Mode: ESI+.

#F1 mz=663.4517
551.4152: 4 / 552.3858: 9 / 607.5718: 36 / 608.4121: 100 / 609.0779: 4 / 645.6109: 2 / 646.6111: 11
Tentatively Tris(2,4-di-tert-butylphenyl)phosphate, CC(C)(C)c1ccc(OP(=O)(Oc2ccc(C(C)(C)C)cc2C(C)(C)C)Oc2ccc(C(C)(C)C)cc2C(C)(C)C)c(C(C)(C)C)c1 (C42H63O4P, [M+H]+). This scan alone may not settle the call. Estimated probability 0.55. RT = 22.4 min.
Possible structures for C42H63O4P [M+H]+ (probability): 55% Tris(2,4-di-tert-butylphenyl)phosphate, CC(C)(C)c1ccc(OP(=O)(Oc2ccc(C(C)(C)C)cc2C(C)(C)C)Oc2ccc(C(C)(C)C)cc2C(C)(C)C)c(C(C)(C)C)c1; 45% none of these

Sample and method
Source given for the study: soil microbial community
Acquired on: LTQ Orbitrap Velos Pro
Time: 10 min after wet-up
Treatment: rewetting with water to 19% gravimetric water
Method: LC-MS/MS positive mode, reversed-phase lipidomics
Material: arid grassland soil
Study: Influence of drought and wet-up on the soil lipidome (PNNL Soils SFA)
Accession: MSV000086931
